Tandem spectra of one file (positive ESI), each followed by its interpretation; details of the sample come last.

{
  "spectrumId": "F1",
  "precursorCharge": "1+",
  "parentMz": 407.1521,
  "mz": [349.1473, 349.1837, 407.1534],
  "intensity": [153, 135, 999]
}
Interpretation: Ion C15H28NaO11+, likely [M+Na]+ of C15H28O11; structure open. Another ion of the same compound would help confirm this. tR 11.0 min.

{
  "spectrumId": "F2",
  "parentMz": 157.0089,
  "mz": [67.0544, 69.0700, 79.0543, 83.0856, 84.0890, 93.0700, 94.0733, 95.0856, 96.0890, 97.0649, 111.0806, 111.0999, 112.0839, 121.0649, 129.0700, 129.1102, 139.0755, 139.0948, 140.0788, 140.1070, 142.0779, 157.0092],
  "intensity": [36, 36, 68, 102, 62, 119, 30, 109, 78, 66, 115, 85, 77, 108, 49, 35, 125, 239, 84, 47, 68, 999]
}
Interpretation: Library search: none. Formula: undetermined. tR 11.2 min.

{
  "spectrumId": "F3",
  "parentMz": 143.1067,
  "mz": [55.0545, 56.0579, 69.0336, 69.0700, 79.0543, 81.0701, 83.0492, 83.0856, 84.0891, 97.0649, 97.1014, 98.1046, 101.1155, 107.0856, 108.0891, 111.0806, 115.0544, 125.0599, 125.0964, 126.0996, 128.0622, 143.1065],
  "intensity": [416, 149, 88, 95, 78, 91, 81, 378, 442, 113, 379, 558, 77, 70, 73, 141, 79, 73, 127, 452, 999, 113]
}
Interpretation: The ion is C8H15O2+. tR 11.3 min.

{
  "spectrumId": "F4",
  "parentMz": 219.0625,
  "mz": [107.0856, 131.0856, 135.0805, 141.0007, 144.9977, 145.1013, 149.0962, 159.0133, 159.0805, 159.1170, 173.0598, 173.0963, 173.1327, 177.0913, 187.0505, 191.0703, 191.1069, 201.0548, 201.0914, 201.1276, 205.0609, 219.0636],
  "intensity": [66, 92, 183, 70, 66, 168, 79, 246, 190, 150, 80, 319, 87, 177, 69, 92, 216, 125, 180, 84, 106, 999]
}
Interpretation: Best ion formula, uncertain: C10H12NaO4+. tR 11.7 min.

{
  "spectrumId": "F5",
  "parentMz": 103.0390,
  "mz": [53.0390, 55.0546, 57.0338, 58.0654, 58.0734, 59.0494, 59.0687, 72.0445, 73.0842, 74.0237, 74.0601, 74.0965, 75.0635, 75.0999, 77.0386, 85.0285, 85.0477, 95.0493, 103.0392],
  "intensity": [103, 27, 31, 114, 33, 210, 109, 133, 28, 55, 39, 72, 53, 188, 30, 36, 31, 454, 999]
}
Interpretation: The ion is C4H7O3+. Possibly formed in the source. tR 11.8 min.

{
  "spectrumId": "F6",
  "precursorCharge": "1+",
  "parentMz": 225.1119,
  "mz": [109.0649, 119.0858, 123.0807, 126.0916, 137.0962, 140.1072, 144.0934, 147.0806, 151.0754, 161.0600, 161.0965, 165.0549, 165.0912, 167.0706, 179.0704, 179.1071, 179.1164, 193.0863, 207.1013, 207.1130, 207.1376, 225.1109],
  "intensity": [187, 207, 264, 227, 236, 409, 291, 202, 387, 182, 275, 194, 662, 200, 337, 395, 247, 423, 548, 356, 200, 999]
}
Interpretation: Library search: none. Formula: undetermined. Mass differences fit H2O to 207.1013, CH4O to 193.0863, CH2O2 to 179.1071, C2H4O2 to 165.0912. By mass alone: 123.0807 C8H11O+, 119.0858 C9H11+, 109.0649 C7H9O+. tR 11.8 min.

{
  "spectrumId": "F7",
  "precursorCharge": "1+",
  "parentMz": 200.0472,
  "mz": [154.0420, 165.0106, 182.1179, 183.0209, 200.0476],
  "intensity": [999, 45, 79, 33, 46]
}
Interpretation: Likely Fenclonine, NC(Cc1ccc(Cl)cc1)C(=O)O or a close isomer (C9H10ClNO2, [M+H]+). Class: Carboxylic acids and derivatives. tR 12.2 min.
Chance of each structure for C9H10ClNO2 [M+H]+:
- Fenclonine, NC(Cc1ccc(Cl)cc1)C(=O)O (0.42)
- other (0.58)

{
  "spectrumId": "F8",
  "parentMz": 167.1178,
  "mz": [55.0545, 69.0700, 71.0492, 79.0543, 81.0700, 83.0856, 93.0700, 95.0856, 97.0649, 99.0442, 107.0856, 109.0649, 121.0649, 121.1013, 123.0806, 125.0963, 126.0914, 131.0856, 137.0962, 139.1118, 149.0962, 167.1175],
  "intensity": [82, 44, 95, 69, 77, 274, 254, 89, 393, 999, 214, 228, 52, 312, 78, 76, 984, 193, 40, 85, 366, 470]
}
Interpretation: Best ion formula, uncertain: C9H15N2O+. tR 12.2 min.

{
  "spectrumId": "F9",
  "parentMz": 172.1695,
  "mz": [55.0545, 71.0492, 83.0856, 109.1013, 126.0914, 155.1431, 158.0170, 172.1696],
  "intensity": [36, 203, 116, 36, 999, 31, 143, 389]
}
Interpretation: The ion is C10H22NO+. tR 12.2 min.

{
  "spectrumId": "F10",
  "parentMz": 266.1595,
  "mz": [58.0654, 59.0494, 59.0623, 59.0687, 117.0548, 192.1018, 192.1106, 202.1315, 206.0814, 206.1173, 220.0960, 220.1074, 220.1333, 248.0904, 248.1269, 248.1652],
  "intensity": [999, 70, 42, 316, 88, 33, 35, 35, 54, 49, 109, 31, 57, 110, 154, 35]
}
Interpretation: Best ion formula, uncertain: C11H24NO6+. This spectrum alone may not be enough to confirm it. tR 12.3 min.

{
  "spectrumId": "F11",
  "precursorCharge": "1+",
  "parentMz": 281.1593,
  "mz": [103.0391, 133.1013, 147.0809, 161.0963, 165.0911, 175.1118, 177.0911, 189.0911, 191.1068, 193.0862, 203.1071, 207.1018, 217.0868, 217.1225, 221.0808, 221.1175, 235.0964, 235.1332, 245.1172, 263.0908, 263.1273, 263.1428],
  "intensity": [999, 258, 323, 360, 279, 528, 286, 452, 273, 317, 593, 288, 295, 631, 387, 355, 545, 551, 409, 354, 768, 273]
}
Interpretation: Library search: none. Formula: undetermined. By mass alone: 103.0391 C4H7O3+. tR 12.4 min.

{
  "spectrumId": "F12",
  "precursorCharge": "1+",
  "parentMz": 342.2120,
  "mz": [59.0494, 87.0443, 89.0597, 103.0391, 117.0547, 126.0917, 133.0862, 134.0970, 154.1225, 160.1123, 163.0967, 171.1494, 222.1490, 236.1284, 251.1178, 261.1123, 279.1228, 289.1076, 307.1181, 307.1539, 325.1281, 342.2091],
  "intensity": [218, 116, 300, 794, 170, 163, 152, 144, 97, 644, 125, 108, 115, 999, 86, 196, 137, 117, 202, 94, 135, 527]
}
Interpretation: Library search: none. Candidate ion formulas, none certain: C14H32NO8+ (61% of fragment height). By mass alone: 126.0917 C7H12NO+, 117.0547 C5H9O3+, 103.0391 C4H7O3+, 89.0597 C4H9O2+, 59.0494 C3H7O+. tR 12.6 min.

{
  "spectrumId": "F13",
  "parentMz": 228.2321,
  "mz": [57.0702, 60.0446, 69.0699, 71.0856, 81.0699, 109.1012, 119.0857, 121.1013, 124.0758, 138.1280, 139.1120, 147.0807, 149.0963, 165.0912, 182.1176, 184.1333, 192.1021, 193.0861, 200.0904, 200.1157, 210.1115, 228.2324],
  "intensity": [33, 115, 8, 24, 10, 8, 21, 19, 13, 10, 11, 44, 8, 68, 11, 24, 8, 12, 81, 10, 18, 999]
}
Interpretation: Best ion formula, uncertain: C14H30NO+. tR 12.7 min.

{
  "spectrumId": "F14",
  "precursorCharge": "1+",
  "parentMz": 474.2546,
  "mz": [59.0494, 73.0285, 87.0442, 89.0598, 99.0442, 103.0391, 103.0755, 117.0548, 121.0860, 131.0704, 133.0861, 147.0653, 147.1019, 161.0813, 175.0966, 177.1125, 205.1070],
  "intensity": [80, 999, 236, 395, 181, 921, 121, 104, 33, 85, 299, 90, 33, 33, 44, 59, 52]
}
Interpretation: Ion C19H40NO12+, likely [M+NH4]+ of C19H36O12; structure open. Class: Carboxylic acids and derivatives. tR 12.7 min.
Chance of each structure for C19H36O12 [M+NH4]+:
- O=COCCOCCOCCOCCOCCOCCOCCOCCOCC(=O)O (in silico) (0.16)
- other (0.84)

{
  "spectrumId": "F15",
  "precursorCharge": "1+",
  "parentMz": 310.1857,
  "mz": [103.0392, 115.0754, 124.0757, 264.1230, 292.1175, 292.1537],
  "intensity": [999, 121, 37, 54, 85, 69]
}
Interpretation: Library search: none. Candidate ion formulas, none certain: C13H28NO7+ (69% of fragment height). By mass alone: 103.0392 C4H7O3+. tR 12.7 min.

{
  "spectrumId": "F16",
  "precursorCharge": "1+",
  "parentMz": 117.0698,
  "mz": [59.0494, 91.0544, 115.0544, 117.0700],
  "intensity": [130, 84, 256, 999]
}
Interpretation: The ion is C9H9+. tR 12.9 min.

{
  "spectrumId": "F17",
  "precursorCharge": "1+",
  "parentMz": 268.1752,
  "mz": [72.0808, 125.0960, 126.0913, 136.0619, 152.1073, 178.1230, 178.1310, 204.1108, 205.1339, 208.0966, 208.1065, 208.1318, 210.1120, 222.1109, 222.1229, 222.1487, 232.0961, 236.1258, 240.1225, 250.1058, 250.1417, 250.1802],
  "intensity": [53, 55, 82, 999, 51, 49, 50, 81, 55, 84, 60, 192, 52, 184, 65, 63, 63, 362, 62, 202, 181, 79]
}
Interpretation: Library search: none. Formula: undetermined. By mass alone: 152.1073 C9H14NO+, 136.0619 C5H6N5+, 72.0808 C4H10N+. tR 13.0 min.

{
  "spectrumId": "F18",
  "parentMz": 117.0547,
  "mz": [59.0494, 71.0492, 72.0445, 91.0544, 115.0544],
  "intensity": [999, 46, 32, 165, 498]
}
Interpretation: Ion C5H9O3+, likely [M+H]+ of C5H8O3; structure open. tR 13.0 min.

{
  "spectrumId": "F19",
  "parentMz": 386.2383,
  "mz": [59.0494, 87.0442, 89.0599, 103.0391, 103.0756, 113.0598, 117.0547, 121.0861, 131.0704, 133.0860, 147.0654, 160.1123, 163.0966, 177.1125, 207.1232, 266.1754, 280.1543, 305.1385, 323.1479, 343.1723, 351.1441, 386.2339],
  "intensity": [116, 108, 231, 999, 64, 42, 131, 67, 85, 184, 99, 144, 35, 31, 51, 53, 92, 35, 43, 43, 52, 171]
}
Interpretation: Ion C16H36NO9+, likely [M+NH4]+ of C16H32O9; structure open. tR 13.0 min.

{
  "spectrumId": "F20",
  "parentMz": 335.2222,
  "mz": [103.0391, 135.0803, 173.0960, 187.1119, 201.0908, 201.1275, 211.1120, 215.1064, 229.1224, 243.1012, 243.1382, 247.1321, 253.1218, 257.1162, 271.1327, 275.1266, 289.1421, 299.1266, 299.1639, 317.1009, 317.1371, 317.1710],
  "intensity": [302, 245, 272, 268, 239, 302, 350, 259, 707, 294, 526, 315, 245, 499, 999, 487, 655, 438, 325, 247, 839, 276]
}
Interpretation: Best ion formula, uncertain: C20H31O4+. This spectrum alone may not be enough to confirm it. Much of the strong signal is not assigned to this ion. tR 13.3 min.

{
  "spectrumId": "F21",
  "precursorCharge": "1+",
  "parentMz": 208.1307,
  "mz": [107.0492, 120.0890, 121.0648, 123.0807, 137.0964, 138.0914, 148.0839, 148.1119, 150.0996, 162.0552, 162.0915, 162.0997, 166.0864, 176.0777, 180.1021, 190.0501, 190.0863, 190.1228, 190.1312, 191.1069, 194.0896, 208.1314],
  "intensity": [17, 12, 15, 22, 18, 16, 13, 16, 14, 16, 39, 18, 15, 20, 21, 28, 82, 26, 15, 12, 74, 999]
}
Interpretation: The ion is C10H19NNaO2+. Another ion of the same compound would help confirm this. tR 13.4 min.

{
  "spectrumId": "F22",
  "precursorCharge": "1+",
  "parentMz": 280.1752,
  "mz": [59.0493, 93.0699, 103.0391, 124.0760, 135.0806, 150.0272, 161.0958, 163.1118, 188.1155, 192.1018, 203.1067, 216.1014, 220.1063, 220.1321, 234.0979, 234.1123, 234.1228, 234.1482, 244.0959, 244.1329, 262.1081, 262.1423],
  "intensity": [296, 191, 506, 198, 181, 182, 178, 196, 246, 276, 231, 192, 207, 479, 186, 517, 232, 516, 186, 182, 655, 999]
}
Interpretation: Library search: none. Formula: undetermined. By mass alone: 124.0760 C7H10NO+, 103.0391 C4H7O3+, 59.0493 C3H7O+. tR 13.5 min.

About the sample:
Instrument: Q Exactive HF
Preparation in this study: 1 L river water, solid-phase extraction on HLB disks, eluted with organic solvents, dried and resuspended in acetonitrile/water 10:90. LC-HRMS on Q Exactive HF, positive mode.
This injection: method: LC-HRMS Q Exactive HF, positive mode; material: river surface water; extract: solid-phase extraction (HLB disk), acetonitrile/water 10:90; setting: river, Luxembourg monitoring
Project: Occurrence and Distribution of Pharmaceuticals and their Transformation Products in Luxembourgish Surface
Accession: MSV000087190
